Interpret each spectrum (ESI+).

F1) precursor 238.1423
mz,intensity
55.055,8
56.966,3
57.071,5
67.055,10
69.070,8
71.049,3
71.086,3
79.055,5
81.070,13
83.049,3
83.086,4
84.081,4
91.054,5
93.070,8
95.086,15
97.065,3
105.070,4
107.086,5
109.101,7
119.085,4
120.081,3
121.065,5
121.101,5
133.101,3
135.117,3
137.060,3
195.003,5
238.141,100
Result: C11H21NNaO3+; most likely C11H21NO3 as [M+Na]+. No structure assigned. This ion alone may not settle the call. tR 148 s.
Annotated peaks: m/z 55.055 C4H7+ loss of C7H14NNaO3; m/z 57.071 C4H9+ loss of C7H12NNaO3; m/z 67.055 C5H7+ loss of C6H14NNaO3; m/z 69.070 C5H9+ loss of C6H12NNaO3; m/z 71.049 C4H7O+ loss of C7H14NNaO2; m/z 71.086 C5H11+ loss of C6H10NNaO3; m/z 79.055 C6H7+ loss of C5H14NNaO3; m/z 81.070 C6H9+ loss of C5H12NNaO3; m/z 83.049 C5H7O+ loss of C6H14NNaO2; m/z 83.086 C6H11+ loss of C5H10NNaO3; m/z 84.081 C5H10N+ loss of C6H11NaO3; m/z 91.054 C7H7+ loss of C4H14NNaO3; m/z 93.070 C7H9+ loss of C4H12NNaO3; m/z 95.086 C7H11+ loss of C4H10NNaO3; m/z 97.065 C6H9O+ loss of C5H12NNaO2; m/z 105.070 C8H9+ loss of C3H12NNaO3; m/z 107.086 C8H11+ loss of C3H10NNaO3; m/z 109.101 C8H13+ loss of C3H8NNaO3; m/z 119.085 C9H11+ loss of C2H10NNaO3; m/z 120.081 C8H10N+ loss of C3H11NaO3; m/z 121.065 C8H9O+ loss of C3H12NNaO2; m/z 121.101 C9H13+ loss of C2H8NNaO3; m/z 133.101 C10H13+ loss of CH8NNaO3; m/z 135.117 C10H15+ loss of CH6NNaO3; m/z 137.060 C8H9O2+ loss of C3H12NNaO; m/z 238.141 C11H21NNaO3+ precursor

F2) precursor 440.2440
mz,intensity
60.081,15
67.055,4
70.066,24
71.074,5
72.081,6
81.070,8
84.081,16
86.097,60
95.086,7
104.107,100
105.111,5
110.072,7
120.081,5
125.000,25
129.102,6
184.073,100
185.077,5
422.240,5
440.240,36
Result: Tentatively the lipid PC 11:0 (C19H38NO8P, [M+H]+). tR 146 s.
Annotated peaks: m/z 60.081 C3H10N+; m/z 67.055 C5H7+; m/z 70.066 C4H8N+; m/z 72.081 C4H10N+; m/z 81.070 C6H9+; m/z 84.081 C5H10N+; m/z 86.097 C5H12N+; m/z 95.086 C7H11+; m/z 104.107 C5H14NO+; m/z 120.081 C8H10N+; m/z 125.000 C2H6O4P+; m/z 184.073 C5H15NO4P+; m/z 440.240 C19H39NO8P+ precursor

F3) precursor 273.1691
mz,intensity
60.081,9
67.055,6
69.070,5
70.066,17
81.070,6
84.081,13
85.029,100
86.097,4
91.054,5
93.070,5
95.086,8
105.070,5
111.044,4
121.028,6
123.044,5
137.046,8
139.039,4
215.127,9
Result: Fragments with one fitting formula: 95.086 C7H11+, 93.070 C7H9+, 91.054 C7H7+, 85.029 C4H5O2+, 84.081 C5H10N+, 81.070 C6H9+, 70.066 C4H8N+, 69.070 C5H9+, 67.055 C5H7+, 60.081 C3H10N+. No confident formula. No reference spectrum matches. tR 144 s.

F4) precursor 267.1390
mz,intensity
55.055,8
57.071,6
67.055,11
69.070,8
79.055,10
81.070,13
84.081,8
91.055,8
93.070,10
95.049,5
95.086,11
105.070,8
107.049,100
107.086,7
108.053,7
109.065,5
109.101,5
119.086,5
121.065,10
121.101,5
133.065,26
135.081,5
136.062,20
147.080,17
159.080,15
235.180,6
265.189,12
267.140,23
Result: Candidate ion formulas, none certain: C18H19O2+ (score 0.53, explains 78%). Under C18H19O2+: peaks explained: 159.080 C11H11O+, 147.080 C10H11O+, 135.081 C9H11O+, 133.065 C9H9O+, 121.101 C9H13+, 121.065 C8H9O+, 119.086 C9H11+, 109.101 C8H13+, 109.065 C7H9O+, 107.086 C8H11+, 107.049 C7H7O+, 105.070 C8H9+, 95.086 C7H11+, 95.049 C6H7O+, 93.070 C7H9+, 91.055 C7H7+, 81.070 C6H9+, 79.055 C6H7+, 69.070 C5H9+, 67.055 C5H7+, 57.071 C4H9+, 55.055 C4H7+. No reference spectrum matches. tR 150 s.

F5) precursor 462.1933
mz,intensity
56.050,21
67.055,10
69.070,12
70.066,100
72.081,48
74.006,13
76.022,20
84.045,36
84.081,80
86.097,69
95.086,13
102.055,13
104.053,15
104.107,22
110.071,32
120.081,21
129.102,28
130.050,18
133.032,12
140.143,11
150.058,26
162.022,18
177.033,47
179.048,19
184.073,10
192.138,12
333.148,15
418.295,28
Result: Ion formula probably C19H32N3O8S+. A better scan would help confirm this. tR 145 s.
Annotated peaks: m/z 56.050 C3H6N+; m/z 67.055 C5H7+; m/z 69.070 C5H9+; m/z 70.066 C4H8N+; m/z 72.081 C4H10N+; m/z 74.006 C2H4NS+; m/z 76.022 C2H6NS+; m/z 84.045 C4H6NO+; m/z 84.081 C5H10N+; m/z 86.097 C5H12N+; m/z 95.086 C7H11+; m/z 102.055 C4H8NO2+; m/z 104.053 C4H10NS+; m/z 104.107 C5H14NO+; m/z 110.071 C5H8N3+; m/z 120.081 C8H10N+; m/z 129.102 C6H13N2O+; m/z 130.050 C5H8NO3+; m/z 133.032 C5H9O2S+; m/z 140.143 C9H18N+; m/z 150.058 C5H12NO2S+; m/z 162.022 C5H8NO3S+; m/z 177.033 C5H9N2O3S+; m/z 184.073 C9H12O4+•; m/z 192.138 C12H18NO+; m/z 333.148 C14H25N2O5S+ loss of C5H7NO3

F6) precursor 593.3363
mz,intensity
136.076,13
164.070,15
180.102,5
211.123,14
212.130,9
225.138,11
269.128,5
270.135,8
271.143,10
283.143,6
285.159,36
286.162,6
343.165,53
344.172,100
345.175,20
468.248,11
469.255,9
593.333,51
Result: C33H45N4O6+; most likely C33H44N4O6 as [M+H]+. No structure assigned. Class: Tetrapyrroles and derivatives. tR 148 s.
Chance of each structure for C33H44N4O6 [M+H]+: CCC1=C(C)C(=O)NC1CC1=NC(=Cc2[nH]c(CC3NC(=O)C(CC)C3C)c(C)c2CCC(=O)O)C(CCC(=O)O)=C1C (in silico) 0.12; CCC=C(C)C(Cc1[nH]c(C=C2N=C(CC3NC(=O)C(C)=C3CC)C(C)=C2CCC(=O)O)c(CCC(=O)O)c1C)NC=O 0.04; something else 0.84
Annotated peaks: m/z 136.076 C8H10NO+; m/z 164.070 C9H10NO2+; m/z 180.102 C10H14NO2+; m/z 211.123 C14H15N2+; m/z 225.138 C15H17N2+; m/z 269.128 C16H17N2O2+; m/z 270.135 C13H20NO5+; m/z 285.159 C17H21N2O2+; m/z 343.165 C19H23N2O4+; m/z 344.172 C14H24N4O6+•; m/z 468.248 C26H34N3O5+ loss of C7H11NO; m/z 593.333 C33H45N4O6+ precursor

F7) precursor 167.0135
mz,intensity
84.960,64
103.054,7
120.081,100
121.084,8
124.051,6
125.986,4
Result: Probably not a sample metabolite as such: calcium adduct ion, CaC5H7N2O2+. A better scan would help confirm this. tR 150 s.

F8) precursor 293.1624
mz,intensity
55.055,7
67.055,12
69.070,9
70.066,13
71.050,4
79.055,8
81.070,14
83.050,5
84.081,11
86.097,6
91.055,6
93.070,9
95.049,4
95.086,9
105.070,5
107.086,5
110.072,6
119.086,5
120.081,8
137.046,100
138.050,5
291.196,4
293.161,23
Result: Fragments with one fitting formula: 120.081 C8H10N+, 110.072 C5H8N3+, 105.070 C8H9+, 95.086 C7H11+, 93.070 C7H9+, 91.055 C7H7+, 86.097 C5H12N+, 84.081 C5H10N+, 81.070 C6H9+, 79.055 C6H7+, 70.066 C4H8N+, 69.070 C5H9+, 67.055 C5H7+, 55.055 C4H7+. No confident formula. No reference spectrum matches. tR 145 s.

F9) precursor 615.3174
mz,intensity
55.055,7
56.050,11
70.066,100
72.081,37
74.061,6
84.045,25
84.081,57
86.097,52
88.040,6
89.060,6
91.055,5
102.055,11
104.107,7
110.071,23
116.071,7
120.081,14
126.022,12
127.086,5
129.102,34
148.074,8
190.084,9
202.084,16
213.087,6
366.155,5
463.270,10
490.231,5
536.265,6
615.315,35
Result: Ion formula probably C33H44N4NaO6+. This ion alone may not settle the call. tR 150 s.
Annotated peaks: m/z 55.055 C4H7+; m/z 56.050 C3H6N+; m/z 70.066 C4H8N+; m/z 72.081 C4H10N+; m/z 74.061 C3H8NO+; m/z 84.045 C4H6NO+; m/z 84.081 C5H10N+; m/z 86.097 C5H12N+; m/z 88.040 C3H6NO2+; m/z 91.055 C7H7+; m/z 102.055 C4H8NO2+; m/z 104.107 C5H14NO+; m/z 110.071 C5H8N3+; m/z 116.071 C5H10NO2+; m/z 120.081 C8H10N+; m/z 127.086 C6H11N2O+; m/z 129.102 C6H13N2O+; m/z 148.074 C7H11NNaO+; m/z 190.084 C9H13NNaO2+; m/z 213.087 C9H13N2O4+; m/z 490.231 C26H33N3NaO5+ loss of C7H11NO; m/z 615.315 C33H44N4NaO6+ precursor

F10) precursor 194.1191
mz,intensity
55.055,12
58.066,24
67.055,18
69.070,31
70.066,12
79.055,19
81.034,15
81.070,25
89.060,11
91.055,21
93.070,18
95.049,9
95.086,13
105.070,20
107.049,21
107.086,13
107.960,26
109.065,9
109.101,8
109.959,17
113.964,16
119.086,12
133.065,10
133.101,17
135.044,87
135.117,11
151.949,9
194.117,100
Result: Fragments with one fitting formula: 135.117 C10H15+, 133.101 C10H13+, 119.086 C9H11+, 109.101 C8H13+, 107.086 C8H11+, 107.049 C7H7O+, 105.070 C8H9+, 95.086 C7H11+, 95.049 C6H7O+, 93.070 C7H9+, 91.055 C7H7+, 89.060 C4H9O2+, 81.070 C6H9+, 81.034 C5H5O+, 79.055 C6H7+, 70.066 C4H8N+, 69.070 C5H9+, 67.055 C5H7+, 58.066 C3H8N+, 55.055 C4H7+. No confident formula. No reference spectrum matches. tR 146 s.

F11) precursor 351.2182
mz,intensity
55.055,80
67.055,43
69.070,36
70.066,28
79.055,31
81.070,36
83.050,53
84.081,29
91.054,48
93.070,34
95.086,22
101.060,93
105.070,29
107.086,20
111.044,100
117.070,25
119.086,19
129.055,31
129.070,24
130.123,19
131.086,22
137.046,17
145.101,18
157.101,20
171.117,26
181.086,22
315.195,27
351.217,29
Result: Fragments with one fitting formula: 171.117 C13H15+, 157.101 C12H13+, 145.101 C11H13+, 131.086 C10H11+, 129.070 C10H9+, 129.055 C6H9O3+, 119.086 C9H11+, 117.070 C9H9+, 111.044 C6H7O2+, 107.086 C8H11+, 105.070 C8H9+, 101.060 C5H9O2+, 95.086 C7H11+, 93.070 C7H9+, 91.054 C7H7+, 84.081 C5H10N+, 83.050 C5H7O+, 81.070 C6H9+, 79.055 C6H7+, 70.066 C4H8N+, 69.070 C5H9+, 67.055 C5H7+, 55.055 C4H7+. No confident formula. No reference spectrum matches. tR 148 s.

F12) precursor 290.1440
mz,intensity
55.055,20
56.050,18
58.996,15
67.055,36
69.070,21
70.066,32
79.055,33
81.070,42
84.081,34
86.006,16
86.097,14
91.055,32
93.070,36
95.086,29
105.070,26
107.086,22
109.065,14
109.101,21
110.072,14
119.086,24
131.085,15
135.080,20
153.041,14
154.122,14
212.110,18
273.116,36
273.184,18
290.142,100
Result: Ion formula probably C13H24NO4S+. tR 147 s.
Annotated peaks: m/z 55.055 C4H7+; m/z 56.050 C3H6N+; m/z 58.996 C2H3S+; m/z 67.055 C5H7+; m/z 69.070 C5H9+; m/z 70.066 C4H8N+; m/z 79.055 C6H7+; m/z 81.070 C6H9+; m/z 84.081 C5H10N+; m/z 86.006 C3H4NS+; m/z 86.097 C5H12N+; m/z 91.055 C7H7+ loss of C6H17NO4S; m/z 93.070 C7H9+ loss of C6H15NO4S; m/z 95.086 C7H11+ loss of C6H13NO4S; m/z 105.070 C8H9+ loss of C5H15NO4S; m/z 107.086 C8H11+ loss of C5H13NO4S; m/z 109.065 C7H9O+ loss of C6H15NO3S; m/z 109.101 C8H13+ loss of C5H11NO4S; m/z 119.086 C9H11+ loss of C4H13NO4S; m/z 131.085 C10H11+ loss of C3H13NO4S; m/z 135.080 C9H11O+ loss of C4H13NO3S; m/z 154.122 C9H16NO+ loss of C4H8O3S; m/z 273.116 C13H21O4S+ loss of NH3; m/z 290.142 C13H24NO4S+ precursor

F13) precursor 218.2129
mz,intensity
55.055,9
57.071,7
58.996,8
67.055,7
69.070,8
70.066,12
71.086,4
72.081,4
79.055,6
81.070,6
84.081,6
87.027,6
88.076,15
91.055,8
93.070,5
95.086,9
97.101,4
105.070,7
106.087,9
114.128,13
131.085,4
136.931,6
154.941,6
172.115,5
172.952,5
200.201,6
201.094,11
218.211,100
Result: The ion is C12H28NO2+. A better scan would help confirm this. tR 147 s.
Annotated peaks: m/z 55.055 C4H7+ loss of C8H21NO2; m/z 57.071 C4H9+ loss of C8H19NO2; m/z 67.055 C5H7+ loss of C7H21NO2; m/z 69.070 C5H9+ loss of C7H19NO2; m/z 71.086 C5H11+ loss of C7H17NO2; m/z 79.055 C6H7+ loss of C6H21NO2; m/z 81.070 C6H9+ loss of C6H19NO2; m/z 93.070 C7H9+ loss of C5H19NO2; m/z 95.086 C7H11+ loss of C5H17NO2; m/z 97.101 C7H13+ loss of C5H15NO2; m/z 200.201 C12H26NO+ loss of H2O; m/z 218.211 C12H28NO2+ precursor

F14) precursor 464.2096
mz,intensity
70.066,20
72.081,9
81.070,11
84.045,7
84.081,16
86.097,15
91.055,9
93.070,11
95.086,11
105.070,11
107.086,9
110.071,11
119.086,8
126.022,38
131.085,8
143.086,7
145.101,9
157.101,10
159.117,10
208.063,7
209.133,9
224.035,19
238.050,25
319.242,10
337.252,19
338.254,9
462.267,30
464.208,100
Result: Fragments with one fitting formula: 159.117 C12H15+, 157.101 C12H13+, 145.101 C11H13+, 143.086 C11H11+, 131.085 C10H11+, 119.086 C9H11+, 110.071 C5H8N3+, 107.086 C8H11+, 105.070 C8H9+, 95.086 C7H11+, 93.070 C7H9+, 91.055 C7H7+, 86.097 C5H12N+, 84.081 C5H10N+, 84.045 C4H6NO+, 81.070 C6H9+, 72.081 C4H10N+, 70.066 C4H8N+. No confident formula. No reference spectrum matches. tR 150 s.

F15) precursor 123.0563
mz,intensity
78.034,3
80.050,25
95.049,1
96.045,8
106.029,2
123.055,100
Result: Neutral losses: HCN to 96.045, HNCO to 80.050, CH3NO to 78.034. Fragments with one fitting formula: 96.045 C5H6NO+, 95.049 C6H7O+, 80.050 C5H6N+, 78.034 C5H4N+. No confident formula. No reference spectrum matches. tR 146 s.

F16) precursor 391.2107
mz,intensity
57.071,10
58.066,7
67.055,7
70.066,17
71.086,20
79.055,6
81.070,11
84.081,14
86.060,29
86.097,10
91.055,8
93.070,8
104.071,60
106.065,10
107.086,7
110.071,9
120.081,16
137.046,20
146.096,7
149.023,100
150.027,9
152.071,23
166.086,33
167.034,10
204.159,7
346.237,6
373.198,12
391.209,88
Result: Fragments with one fitting formula: 146.096 C10H12N+, 120.081 C8H10N+, 110.071 C5H8N3+, 107.086 C8H11+, 106.065 C7H8N+, 104.071 C4H10NO2+, 93.070 C7H9+, 91.055 C7H7+, 86.097 C5H12N+, 86.060 C4H8NO+, 84.081 C5H10N+, 81.070 C6H9+, 79.055 C6H7+, 71.086 C5H11+, 70.066 C4H8N+, 67.055 C5H7+, 58.066 C3H8N+, 57.071 C4H9+. No confident formula. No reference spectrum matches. tR 149 s.

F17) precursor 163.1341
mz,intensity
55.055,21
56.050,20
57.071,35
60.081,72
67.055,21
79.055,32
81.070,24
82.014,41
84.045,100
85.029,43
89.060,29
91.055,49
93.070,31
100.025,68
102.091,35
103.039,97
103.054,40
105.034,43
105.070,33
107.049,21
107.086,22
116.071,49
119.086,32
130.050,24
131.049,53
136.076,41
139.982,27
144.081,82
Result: Fragments with one fitting formula: 119.086 C9H11+, 107.086 C8H11+, 105.070 C8H9+, 93.070 C7H9+, 91.055 C7H7+, 89.060 C4H9O2+, 57.071 C4H9+. No confident formula. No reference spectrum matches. tR 147 s.

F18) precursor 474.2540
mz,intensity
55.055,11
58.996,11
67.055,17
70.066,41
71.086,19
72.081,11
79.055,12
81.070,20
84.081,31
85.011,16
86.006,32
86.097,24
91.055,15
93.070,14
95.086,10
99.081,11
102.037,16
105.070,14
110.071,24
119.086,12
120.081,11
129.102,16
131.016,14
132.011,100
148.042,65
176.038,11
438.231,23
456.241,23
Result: C23H40NO7S+; most likely C23H39NO7S as [M+H]+. No structure assigned. tR 150 s.
Annotated peaks: m/z 55.055 C4H7+; m/z 58.996 C2H3S+; m/z 67.055 C5H7+; m/z 70.066 C4H8N+; m/z 71.086 C5H11+; m/z 72.081 C4H10N+; m/z 79.055 C6H7+; m/z 81.070 C6H9+; m/z 84.081 C5H10N+; m/z 85.011 C4H5S+; m/z 86.006 C3H4NS+; m/z 86.097 C5H12N+; m/z 91.055 C7H7+; m/z 93.070 C7H9+; m/z 95.086 C7H11+; m/z 99.081 C6H11O+; m/z 102.037 C4H8NS+; m/z 105.070 C8H9+; m/z 119.086 C9H11+; m/z 120.081 C8H10N+; m/z 131.016 C5H7O2S+; m/z 132.011 C4H6NO2S+; m/z 148.042 C5H10NO2S+; m/z 176.038 C6H10NO3S+; m/z 438.231 C23H36NO5S+ loss of 2 H2O; m/z 456.241 C23H38NO6S+ loss of H2O

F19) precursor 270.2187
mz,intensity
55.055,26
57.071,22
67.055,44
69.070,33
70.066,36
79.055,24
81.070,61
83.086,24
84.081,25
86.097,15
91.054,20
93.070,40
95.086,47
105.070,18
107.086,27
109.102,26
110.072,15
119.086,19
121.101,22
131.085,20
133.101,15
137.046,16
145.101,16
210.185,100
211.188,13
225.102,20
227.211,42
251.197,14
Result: Fragments with one fitting formula: 133.101 C10H13+, 121.101 C9H13+, 119.086 C9H11+, 109.102 C8H13+, 107.086 C8H11+, 105.070 C8H9+, 95.086 C7H11+, 93.070 C7H9+, 91.054 C7H7+, 86.097 C5H12N+, 84.081 C5H10N+, 83.086 C6H11+, 81.070 C6H9+, 79.055 C6H7+, 70.066 C4H8N+, 69.070 C5H9+, 67.055 C5H7+, 57.071 C4H9+, 55.055 C4H7+. Candidate ion formulas, none certain: C14H28N3O2+ (score 0.14, explains 96%). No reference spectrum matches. tR 149 s.

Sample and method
Species: Mus musculus
Mass spectrometer: Q Exactive Plus
Study design: Large intestine tissue from mice infected with Trypanosoma cruzi (acute stage) or uninfected was profiled by untargeted metabolomics. Infected mice were treated for 10 days with carnitine, benznidazole or vehicle to see how treatment changes the gut metabolome.
This injection: health: acute Chagas disease (T. cruzi infected); material: large intestine tissue; intestine segment position: C; time: 10 days of treatment; treatment: vehicle
Title: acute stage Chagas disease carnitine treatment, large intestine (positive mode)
